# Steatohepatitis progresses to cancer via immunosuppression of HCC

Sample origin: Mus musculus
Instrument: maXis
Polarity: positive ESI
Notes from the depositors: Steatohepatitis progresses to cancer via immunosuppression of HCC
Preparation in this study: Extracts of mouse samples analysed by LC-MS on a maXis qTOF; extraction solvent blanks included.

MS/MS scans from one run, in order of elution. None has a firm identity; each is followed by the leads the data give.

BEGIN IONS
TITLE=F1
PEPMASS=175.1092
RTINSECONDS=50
84.0440 29 C4H6NO+ (loss of C3H9NO2)
104.0716 14 C4H10NO2+ (loss of C3H5NO)
118.0857 42 C5H12NO2+ (loss of C2H3NO)
129.1026 54 C6H13N2O+ (loss of CH2O2)
130.0504 62 C5H8NO3+ (loss of C2H7N)
130.0850 28 C6H12NO2+ (loss of CH3NO)
147.1178 20
157.0994 16
158.1225 13
175.1103 100
END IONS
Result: Likely formula C7H14N2O3 ([M+H]+, ion C7H15N2O3+). (p = 0.87).
Ranked candidates for C7H14N2O3 [M+H]+: Theanine, CCNC(=O)CCC(N)C(=O)O: 0.07; Gly-Val, CC(C)C(NC(=O)CN)C(=O)O: 0.05; other: 0.88

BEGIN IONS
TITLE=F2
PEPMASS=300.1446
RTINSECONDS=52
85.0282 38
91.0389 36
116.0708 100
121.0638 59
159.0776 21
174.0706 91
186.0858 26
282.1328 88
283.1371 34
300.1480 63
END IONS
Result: Losses from the precursor: H2O to 282.1328. Low-mass fragments fit 116.0708 C5H10NO2+, 91.0389 C3H7O3+. No formula scored well. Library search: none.

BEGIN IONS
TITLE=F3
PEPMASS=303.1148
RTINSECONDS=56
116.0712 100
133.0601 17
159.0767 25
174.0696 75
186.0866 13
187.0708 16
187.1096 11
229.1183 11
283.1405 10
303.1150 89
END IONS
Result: Low-mass fragments fit 116.0712 C5H10NO2+. No formula scored well. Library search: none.

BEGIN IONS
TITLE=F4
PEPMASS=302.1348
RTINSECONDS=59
116.0704 100 C5H10NO2+ (loss of C7H10N2O4)
121.0649 17 C8H9O+ (loss of C4H11N3O5)
133.0605 30 C4H9N2O3+ (loss of C8H11NO3)
141.0658 21 C6H9N2O2+ (loss of C6H11NO4)
143.1191 19 C7H15N2O+ (loss of C5H5NO5)
159.0760 20 C6H11N2O3+ (loss of C6H9NO3)
174.0692 67
187.0743 17
282.1343 53
300.1446 28
END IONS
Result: Likely formula C12H19N3O6 ([M+H]+, ion C12H20N3O6+). A better scan would help confirm this. (p = 0.72)

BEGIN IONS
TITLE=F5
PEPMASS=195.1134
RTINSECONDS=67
91.0538 11 C7H7+ (loss of C3H8N2O2)
105.0701 12 C8H9+ (loss of C2H6N2O2)
106.0652 35 C7H8N+ (loss of C3H7NO2)
129.1068 17
150.0916 63 C9H12NO+ (loss of CH3NO)
165.0990 16
173.9825 10
175.1164 18
178.0877 48 C10H12NO2+ (loss of NH3)
195.1120 100 C10H15N2O2+ (precursor)
END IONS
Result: Likely formula C10H14N2O2 ([M+H]+, ion C10H15N2O2+). (p = 0.85)

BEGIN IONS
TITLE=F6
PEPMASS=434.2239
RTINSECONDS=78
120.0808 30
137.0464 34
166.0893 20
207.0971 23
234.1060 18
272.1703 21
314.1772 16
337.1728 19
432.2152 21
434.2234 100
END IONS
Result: Losses from the precursor: C6H10O5 to 272.1703. No formula scored well. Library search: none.

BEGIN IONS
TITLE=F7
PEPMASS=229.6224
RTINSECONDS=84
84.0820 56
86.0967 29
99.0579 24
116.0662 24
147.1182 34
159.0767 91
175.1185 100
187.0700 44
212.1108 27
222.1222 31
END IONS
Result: No formula scored well. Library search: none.

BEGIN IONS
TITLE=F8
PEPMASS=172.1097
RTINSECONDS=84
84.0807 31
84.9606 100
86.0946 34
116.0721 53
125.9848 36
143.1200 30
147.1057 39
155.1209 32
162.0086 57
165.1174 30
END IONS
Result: Low-mass fragments fit 116.0721 C5H10NO2+, 84.0807 C5H10N+. No formula scored well. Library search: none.

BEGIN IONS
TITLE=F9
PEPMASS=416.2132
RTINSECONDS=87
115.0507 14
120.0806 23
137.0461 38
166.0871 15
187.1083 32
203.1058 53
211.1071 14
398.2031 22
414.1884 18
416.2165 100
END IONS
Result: Losses from the precursor: H2O to 398.2031. No formula scored well. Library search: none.

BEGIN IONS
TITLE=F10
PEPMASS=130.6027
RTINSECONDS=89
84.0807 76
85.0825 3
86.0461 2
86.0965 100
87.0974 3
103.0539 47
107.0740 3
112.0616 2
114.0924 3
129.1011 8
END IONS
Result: No formula scored well. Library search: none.

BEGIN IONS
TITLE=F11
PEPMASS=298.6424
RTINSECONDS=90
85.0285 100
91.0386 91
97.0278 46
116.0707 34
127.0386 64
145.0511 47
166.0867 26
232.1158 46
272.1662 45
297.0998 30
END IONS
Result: Low-mass fragments fit 91.0386 C3H7O3+. No formula scored well. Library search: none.

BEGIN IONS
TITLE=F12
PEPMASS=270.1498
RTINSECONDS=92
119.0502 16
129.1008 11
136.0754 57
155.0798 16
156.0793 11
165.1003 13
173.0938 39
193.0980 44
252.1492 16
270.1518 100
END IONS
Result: Ion formula probably C17H20NO2+.

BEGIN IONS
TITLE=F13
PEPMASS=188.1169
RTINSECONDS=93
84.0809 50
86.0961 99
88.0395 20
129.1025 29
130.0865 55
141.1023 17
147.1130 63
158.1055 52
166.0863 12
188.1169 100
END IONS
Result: Losses from the precursor: CH2O to 158.1055. Low-mass fragments fit 86.0961 C5H12N+, 84.0809 C5H10N+. No formula scored well. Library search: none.

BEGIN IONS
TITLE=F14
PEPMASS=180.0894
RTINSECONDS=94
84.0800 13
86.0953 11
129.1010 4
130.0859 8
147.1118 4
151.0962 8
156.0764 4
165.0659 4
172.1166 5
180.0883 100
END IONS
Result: Low-mass fragments fit 86.0953 C5H12N+, 84.0800 C5H10N+. No formula scored well. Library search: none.

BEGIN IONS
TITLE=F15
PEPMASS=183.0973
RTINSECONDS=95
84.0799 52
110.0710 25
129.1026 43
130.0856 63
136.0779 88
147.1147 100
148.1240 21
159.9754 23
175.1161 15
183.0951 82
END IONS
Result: No formula scored well. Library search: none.

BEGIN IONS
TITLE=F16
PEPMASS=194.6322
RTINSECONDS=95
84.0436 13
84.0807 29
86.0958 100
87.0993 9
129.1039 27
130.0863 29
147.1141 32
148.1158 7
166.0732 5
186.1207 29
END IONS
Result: No formula scored well. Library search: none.

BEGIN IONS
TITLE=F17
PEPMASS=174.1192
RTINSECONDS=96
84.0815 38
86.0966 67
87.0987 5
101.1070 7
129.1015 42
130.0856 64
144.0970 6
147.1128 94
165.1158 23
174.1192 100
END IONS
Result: Low-mass fragments fit 101.1070 C5H13N2+. No formula scored well. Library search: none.

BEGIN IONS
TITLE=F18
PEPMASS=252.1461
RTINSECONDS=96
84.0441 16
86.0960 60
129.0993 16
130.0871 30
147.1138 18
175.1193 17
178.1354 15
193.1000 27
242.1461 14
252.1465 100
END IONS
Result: Ion formula probably C10H22NO6+. The call may need more than this one scan. (p = 0.57)

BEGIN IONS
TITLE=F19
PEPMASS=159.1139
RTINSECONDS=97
75.0550 4 C2H7N2O+ (loss of C5H8O)
84.0806 33 C5H10N+ (loss of C2H5NO2)
86.0970 100 C5H12N+ (loss of C2H3NO2)
111.0937 4
113.0779 4
129.1020 37 C6H13N2O+ (loss of CH2O)
130.0860 61 C6H12NO2+ (loss of CH3N)
143.1193 21
147.1129 54
159.1140 43 C7H15N2O2+ (precursor)
END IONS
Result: Likely formula C7H14N2O2 ([M+H]+, ion C7H15N2O2+). (p = 0.85).
Ranked candidates for C7H14N2O2 [M+H]+: NCCCCCNC(=O)C=O (in silico): 0.16; CC(=O)C(=O)NCCCCN (in silico): 0.04; other: 0.80

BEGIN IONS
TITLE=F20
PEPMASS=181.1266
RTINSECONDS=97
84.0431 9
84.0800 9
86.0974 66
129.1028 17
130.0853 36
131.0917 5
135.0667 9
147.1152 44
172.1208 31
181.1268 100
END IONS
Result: No formula scored well. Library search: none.

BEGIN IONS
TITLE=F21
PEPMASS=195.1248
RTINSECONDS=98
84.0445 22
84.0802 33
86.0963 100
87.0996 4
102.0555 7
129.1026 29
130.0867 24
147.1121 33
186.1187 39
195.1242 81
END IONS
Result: Low-mass fragments fit 86.0963 C5H12N+, 84.0802 C5H10N+. No formula scored well. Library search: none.

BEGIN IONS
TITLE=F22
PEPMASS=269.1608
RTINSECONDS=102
110.0710 50 C5H8N3+ (loss of C7H13NO3)
120.0796 7 C8H10N+ (loss of C4H11N3O3)
127.0875 34 C6H11N2O+ (loss of C6H10N2O2)
138.0676 11
155.0808 18 C7H11N2O2+ (loss of C5H10N2O)
156.0741 11
215.1405 22 C10H19N2O3+ (loss of C2H2N2)
223.1568 17 C11H19N4O+ (loss of CH2O2)
251.1518 12 C12H19N4O2+ (loss of H2O)
269.1599 100 C12H21N4O3+ (precursor)
END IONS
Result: Likely formula C12H20N4O3 ([M+H]+, ion C12H21N4O3+). (p = 0.84)

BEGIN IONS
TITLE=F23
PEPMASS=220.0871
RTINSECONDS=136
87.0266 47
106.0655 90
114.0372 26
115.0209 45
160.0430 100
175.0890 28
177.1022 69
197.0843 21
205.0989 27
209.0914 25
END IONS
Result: Low-mass fragments fit 106.0655 C7H8N+. No formula scored well. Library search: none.

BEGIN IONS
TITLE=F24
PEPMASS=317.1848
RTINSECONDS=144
86.0959 36 C5H12N+
116.0705 63 C5H10NO2+
120.0814 100 C8H10N+ (loss of C5H15N3O5)
129.1028 21 C6H13N2O+ (loss of C7H12N2O4)
143.1187 16 C7H15N2O+ (loss of C6H10N2O4)
147.1140 19 C6H15N2O2+ (loss of C7H10N2O3)
201.1231 28 C9H17N2O3+ (loss of C4H8N2O2)
249.1247 19
277.1216 24
317.1841 32 C13H25N4O5+ (precursor)
END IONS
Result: Ion formula probably C13H25N4O5+. The call may need more than this one scan. (p = 0.56).
Ranked candidates for C13H24N4O5 [M+H]+: Gln-Ala-Val, CC(NC(=O)C(N)CCC(N)=O)C(=O)NC(C(=O)O)C(C)C: 0.30; other: 0.70

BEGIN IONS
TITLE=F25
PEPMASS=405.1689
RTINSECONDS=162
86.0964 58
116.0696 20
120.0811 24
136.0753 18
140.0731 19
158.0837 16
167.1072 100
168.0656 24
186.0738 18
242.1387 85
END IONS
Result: Low-mass fragments fit 116.0696 C5H10NO2+, 86.0964 C5H12N+. No formula scored well. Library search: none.

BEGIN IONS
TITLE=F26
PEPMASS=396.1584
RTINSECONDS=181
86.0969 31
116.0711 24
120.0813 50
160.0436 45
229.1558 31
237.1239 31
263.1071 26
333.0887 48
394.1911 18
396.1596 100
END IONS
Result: Formula candidates: C18H26N3O5S+ 0.62. If right, neutral C18H25N3O5S, [M+H]+. If C18H26N3O5S+: assigned ions: 333.0887 C16H17N2O4S+, 263.1071 C10H19N2O4S+, 237.1239 C12H17N2O3+, 229.1558 C11H21N2O3+, 160.0436 C6H10NO2S+, 120.0813 C8H10N+, 116.0711 C5H10NO2+, 86.0969 C5H12N+. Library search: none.

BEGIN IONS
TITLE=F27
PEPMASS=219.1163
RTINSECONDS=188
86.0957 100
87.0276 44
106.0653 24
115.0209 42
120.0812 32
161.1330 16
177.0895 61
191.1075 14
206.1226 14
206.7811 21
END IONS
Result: Low-mass fragments fit 86.0957 C5H12N+. No formula scored well. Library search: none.

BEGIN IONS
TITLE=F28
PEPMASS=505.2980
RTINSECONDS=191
86.0967 12 C5H12N+
120.0805 13 C8H10N+
136.0769 17 C8H10NO+
229.1562 100 C11H21N2O3+
230.1565 9 C15H20NO+
249.1586 6
307.1887 6
416.2666 6
485.2306 6
503.2440 29
END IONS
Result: [M+H]+ of C26H40N4O6; a weak lead is CCC(C)C(NC(=O)C1CCCN1C(=O)C(NC(=O)C(N)Cc1ccc(O)cc1)C(C)CC)C(=O)O or something close to it. A better scan would help confirm this. (p = 0.51).
Ranked candidates for C26H40N4O6 [M+H]+: CCC(C)C(NC(=O)C1CCCN1C(=O)C(NC(=O)C(N)Cc1ccc(O)cc1)C(C)CC)C(=O)O: 0.27; other: 0.73

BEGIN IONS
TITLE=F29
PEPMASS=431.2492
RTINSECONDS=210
86.0960 69 C5H12N+
110.0726 36 C5H8N3+
120.0804 45 C8H10N+
129.1032 41 C6H13N2O+
136.0766 34 C8H10NO+
147.1132 36 C6H15N2O2+
160.0413 35 C9H6NO2+
233.1283 37 C13H17N2O2+ (loss of C6H18N2O5)
374.7111 44
431.2479 100 C19H35N4O7+ (precursor)
END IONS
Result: Ion formula probably C19H35N4O7+. The call may need more than this one scan. (p = 0.51)

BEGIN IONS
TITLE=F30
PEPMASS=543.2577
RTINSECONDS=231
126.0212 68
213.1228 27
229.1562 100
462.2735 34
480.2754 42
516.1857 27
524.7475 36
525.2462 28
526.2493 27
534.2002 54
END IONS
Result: Losses from the precursor: H2O to 525.2462. No formula scored well. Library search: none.

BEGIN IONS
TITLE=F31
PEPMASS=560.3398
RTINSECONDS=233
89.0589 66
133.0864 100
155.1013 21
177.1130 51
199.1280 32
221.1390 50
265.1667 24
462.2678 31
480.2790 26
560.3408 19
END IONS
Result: Low-mass fragments fit 89.0589 C4H9O2+. No formula scored well. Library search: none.

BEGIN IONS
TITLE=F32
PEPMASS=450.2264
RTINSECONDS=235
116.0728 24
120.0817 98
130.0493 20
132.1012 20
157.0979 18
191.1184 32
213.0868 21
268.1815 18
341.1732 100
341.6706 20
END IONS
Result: Low-mass fragments fit 120.0817 C8H10N+. No formula scored well. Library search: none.

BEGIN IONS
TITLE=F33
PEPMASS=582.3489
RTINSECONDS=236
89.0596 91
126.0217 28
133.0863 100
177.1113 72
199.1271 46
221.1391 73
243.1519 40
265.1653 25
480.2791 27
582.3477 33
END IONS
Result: Low-mass fragments fit 89.0596 C4H9O2+. No formula scored well. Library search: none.

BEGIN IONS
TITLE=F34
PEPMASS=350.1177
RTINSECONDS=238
106.0652 29 C7H8N+
114.0381 15 C5H8NS+
160.0434 100 C6H10NO2S+ (loss of C10H10N2O2)
161.0465 9
162.0412 4
189.0699 6
191.0822 4
201.0669 5 C11H9N2O2+ (loss of C5H11NO2S)
324.1361 3
333.0908 10 C16H17N2O4S+ (loss of NH3)
END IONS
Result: Likely Ampicillin, CC1(C)SC2C(NC(=O)C(N)c3ccccc3)C(=O)N2C1C(=O)O or a close isomer (C16H19N3O4S, [M+H]+). (p = 0.80).
Ranked candidates for C16H19N3O4S [M+H]+: Ampicillin, CC1(C)SC2C(NC(=O)C(N)c3ccccc3)C(=O)N2C1C(=O)O: 0.80; other: 0.20
